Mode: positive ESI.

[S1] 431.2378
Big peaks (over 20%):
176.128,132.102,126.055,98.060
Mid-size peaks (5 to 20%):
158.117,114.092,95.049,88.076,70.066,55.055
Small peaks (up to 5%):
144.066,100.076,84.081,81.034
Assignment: Small ions: 158.117 C8H16NO2+, 132.102 C6H14NO2+, 126.055 C6H8NO2+, 114.092 C6H12NO+, 98.060 C5H8NO+, 95.049 C6H7O+, 88.076 C4H10NO+, 70.066 C4H8N+. Formula candidates: C20H35N2O8+ 0.21. RT 3.7 min.

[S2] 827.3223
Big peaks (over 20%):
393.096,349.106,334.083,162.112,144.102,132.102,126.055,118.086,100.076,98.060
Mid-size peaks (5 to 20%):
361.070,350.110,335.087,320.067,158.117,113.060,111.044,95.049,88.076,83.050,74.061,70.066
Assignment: Composition C41H51N2O16+; not identified further. Another ion of the same compound would help confirm this. Confidence 0.90. RT 3.7 min.
Assigned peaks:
- 393.096 = C22H17O7+
- 361.070 = C21H13O6+
- 162.112 = C7H16NO3+
- 158.117 = C8H16NO2+
- 144.102 = C7H14NO2+
- 132.102 = C6H14NO2+
- 126.055 = C6H8NO2+
- 118.086 = C5H12NO2+
- 113.060 = C6H9O2+
- 111.044 = C6H7O2+
- 100.076 = C5H10NO+
- 98.060 = C5H8NO+
- 95.049 = C6H7O+
- 88.076 = C4H10NO+
- 83.050 = C5H7O+
- 74.061 = C3H8NO+
- 70.066 = C4H8N+

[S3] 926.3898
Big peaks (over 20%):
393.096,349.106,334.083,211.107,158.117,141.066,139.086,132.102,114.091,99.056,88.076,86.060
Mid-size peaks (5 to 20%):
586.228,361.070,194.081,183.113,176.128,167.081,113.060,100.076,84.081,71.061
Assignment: Small ions: 167.081 C8H11N2O2+, 158.117 C8H16NO2+, 141.066 C6H9N2O2+, 139.086 C7H11N2O+, 132.102 C6H14NO2+, 114.091 C6H12NO+, 113.060 C6H9O2+, 100.076 C5H10NO+, 99.056 C4H7N2O+, 88.076 C4H10NO+, 86.060 C4H8NO+, 84.081 C5H10N+, 71.061 C3H7N2+. RT 3.7 min.

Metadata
Species: Streptomyces sp.
MS platform: Q Exactive HF
Method: high mass range acquisition
Dataset: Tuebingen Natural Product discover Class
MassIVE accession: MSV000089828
